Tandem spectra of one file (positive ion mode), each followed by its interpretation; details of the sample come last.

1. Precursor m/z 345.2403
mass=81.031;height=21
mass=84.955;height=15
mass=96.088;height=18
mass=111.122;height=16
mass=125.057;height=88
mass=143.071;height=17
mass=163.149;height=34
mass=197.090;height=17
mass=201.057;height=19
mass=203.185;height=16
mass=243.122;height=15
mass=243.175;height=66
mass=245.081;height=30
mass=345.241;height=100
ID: Best ion formula, uncertain: C20H34NaO3+. tR 561 s.

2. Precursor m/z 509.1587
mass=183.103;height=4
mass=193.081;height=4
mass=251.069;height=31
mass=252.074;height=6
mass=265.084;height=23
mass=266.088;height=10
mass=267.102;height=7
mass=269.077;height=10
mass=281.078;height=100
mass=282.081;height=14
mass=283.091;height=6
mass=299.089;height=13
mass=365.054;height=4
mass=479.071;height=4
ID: Tentative formulas, best first: C23H29N2O9S+ (score 0.15, explains 84%). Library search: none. tR 561 s.

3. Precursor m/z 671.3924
mass=81.031;height=30 (C3H3N3+•)
mass=133.101;height=16 (C10H13+)
mass=197.084;height=14 (C13H11NO+•)
mass=198.931;height=13
mass=226.084;height=13
mass=238.951;height=14
mass=275.851;height=14
mass=345.243;height=100 (C22H33O3+)
mass=346.246;height=47
mass=349.146;height=86
mass=350.152;height=34
mass=365.119;height=15 (C25H17O3+)
mass=397.075;height=15
mass=410.111;height=15
ID: [M+H]+ of C38H50N6O5; a weak lead is COc1ccc(C23CCC(CN(C(=O)C4CCC(OC(=O)N5CC(O)C5)CC4)c4nccc(-c5cnn(C(C)C)c5)n4)(CC2)CC3)cc1C or something close to it. This scan alone may not settle the call. tR 561 s.

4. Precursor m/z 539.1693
mass=193.014;height=6 (C9H5O5+)
mass=256.087;height=7
mass=259.098;height=10 (C15H15O4+)
mass=281.079;height=100 (C15H14NaO4+)
mass=282.083;height=23
mass=295.833;height=5
mass=296.263;height=6
mass=299.098;height=22
mass=300.095;height=10
mass=349.066;height=7
mass=350.063;height=8
mass=379.942;height=7
mass=402.143;height=6
mass=475.102;height=7
ID: Best ion formula, uncertain: C30H28NaO8+. tR 562 s.

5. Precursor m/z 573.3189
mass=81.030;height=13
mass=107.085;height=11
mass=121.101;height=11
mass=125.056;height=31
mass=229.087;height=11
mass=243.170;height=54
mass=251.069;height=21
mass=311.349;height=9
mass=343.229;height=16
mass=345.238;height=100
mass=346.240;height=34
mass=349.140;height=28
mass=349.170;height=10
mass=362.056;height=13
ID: Low-mass fragments fit 121.101 C9H13+, 107.085 C8H11+. No formula scored well. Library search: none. tR 563 s.

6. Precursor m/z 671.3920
mass=81.031;height=42
mass=125.057;height=32
mass=163.146;height=16
mass=243.171;height=43 (C12H23N2O3+)
mass=295.880;height=14
mass=327.071;height=16
mass=345.246;height=63 (C25H31N+•)
mass=346.245;height=43 (C15H32N5O4+)
mass=349.063;height=15
mass=349.144;height=100
mass=350.146;height=36
mass=351.137;height=15
mass=412.164;height=14 (C20H22N5O5+)
mass=425.037;height=18
ID: Best ion formula, uncertain: C38H51N6O5+. tR 563 s.

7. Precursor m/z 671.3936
mass=95.083;height=7
mass=183.097;height=15 (C5H15N2O5+)
mass=243.173;height=18 (C15H21N3+•)
mass=265.088;height=9
mass=281.077;height=10 (C13H9N6O2+)
mass=287.074;height=7
mass=295.067;height=7
mass=341.036;height=9
mass=345.245;height=37 (C25H31N+•)
mass=346.241;height=12 (C24H30N2+•)
mass=347.063;height=9
mass=349.140;height=100 (C18H17N6O2+)
mass=350.151;height=23 (C20H20N3O3+)
mass=424.908;height=7
ID: Best ion formula, uncertain: C38H51N6O5+. This scan alone may not settle the call. tR 564 s.

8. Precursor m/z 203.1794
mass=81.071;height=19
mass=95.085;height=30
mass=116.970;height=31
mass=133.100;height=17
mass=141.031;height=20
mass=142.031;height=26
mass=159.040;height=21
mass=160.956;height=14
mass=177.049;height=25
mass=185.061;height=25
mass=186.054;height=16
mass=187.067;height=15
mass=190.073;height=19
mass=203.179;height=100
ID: Best ion formula, uncertain: C15H23+. Much of the strong signal is not assigned to this ion. tR 565 s.

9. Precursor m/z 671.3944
mass=81.032;height=16 (C3H3N3+•)
mass=125.056;height=26 (C2H9N2O4+)
mass=243.171;height=32 (C12H23N2O3+)
mass=248.000;height=11
mass=345.239;height=48
mass=345.310;height=12
mass=345.694;height=12
mass=346.246;height=38 (C15H32N5O4+)
mass=347.249;height=14
mass=349.140;height=100 (C18H17N6O2+)
mass=350.145;height=34
mass=429.856;height=12
mass=443.155;height=14
mass=637.234;height=13
ID: C38H51N6O5+; most likely C38H50N6O5 as [M+H]+. No structure assigned. This scan alone may not settle the call. tR 566 s.

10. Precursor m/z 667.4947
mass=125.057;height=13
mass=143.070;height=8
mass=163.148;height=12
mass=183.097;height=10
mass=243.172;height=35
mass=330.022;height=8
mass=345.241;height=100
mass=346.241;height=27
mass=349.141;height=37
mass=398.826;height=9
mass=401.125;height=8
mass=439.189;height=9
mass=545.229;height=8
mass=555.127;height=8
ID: Low-mass fragments fit 163.148 C12H19+. No formula scored well. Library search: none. tR 566 s.

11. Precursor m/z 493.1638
mass=141.168;height=4
mass=229.088;height=5
mass=233.068;height=4
mass=251.069;height=38
mass=252.066;height=9
mass=263.061;height=4
mass=265.085;height=100
mass=266.088;height=22
mass=267.098;height=22 (C15H16NaO3+)
mass=272.064;height=4
mass=281.079;height=4 (C15H14NaO4+)
mass=285.115;height=4
mass=386.120;height=4
mass=387.114;height=5
ID: C29H26NaO6+; most likely C29H26O6 as [M+Na]+. No structure assigned. tR 569 s.

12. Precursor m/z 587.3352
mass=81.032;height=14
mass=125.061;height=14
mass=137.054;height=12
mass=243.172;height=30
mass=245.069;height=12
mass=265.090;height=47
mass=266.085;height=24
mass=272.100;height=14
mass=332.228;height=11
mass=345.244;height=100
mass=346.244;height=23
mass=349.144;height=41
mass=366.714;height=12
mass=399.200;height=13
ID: No formula scored well. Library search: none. tR 569 s.

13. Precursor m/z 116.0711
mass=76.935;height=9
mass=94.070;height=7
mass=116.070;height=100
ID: Best ion formula, uncertain: C5H10NO2+. This scan alone may not settle the call. tR 570 s.

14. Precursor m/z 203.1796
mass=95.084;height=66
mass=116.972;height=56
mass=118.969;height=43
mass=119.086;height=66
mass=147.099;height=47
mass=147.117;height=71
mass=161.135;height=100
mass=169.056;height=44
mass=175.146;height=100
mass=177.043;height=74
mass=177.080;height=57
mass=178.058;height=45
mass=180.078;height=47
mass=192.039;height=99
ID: Losses from the precursor: C4H8 to 147.117. Low-mass fragments fit 147.117 C11H15+, 119.086 C9H11+. No formula scored well. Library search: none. tR 572 s.

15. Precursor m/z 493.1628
mass=112.009;height=4
mass=185.059;height=5 (C12H9O2+)
mass=213.055;height=5 (C13H9O3+)
mass=251.065;height=24
mass=252.076;height=8
mass=255.075;height=4
mass=265.084;height=100 (C15H14NaO3+)
mass=266.096;height=5
mass=267.100;height=30 (C15H16NaO3+)
mass=271.104;height=4
mass=273.096;height=5
mass=371.109;height=7
mass=377.136;height=4 (C21H22NaO5+)
mass=386.114;height=14
ID: C29H26NaO6+; most likely C29H26O6 as [M+Na]+. No structure assigned. This scan alone may not settle the call. tR 573 s.

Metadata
Instrument: maXis 4G
Study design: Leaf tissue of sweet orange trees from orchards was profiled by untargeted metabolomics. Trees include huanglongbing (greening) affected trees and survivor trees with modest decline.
Run type: blank
Method: maXis 4G LC-MS
Study: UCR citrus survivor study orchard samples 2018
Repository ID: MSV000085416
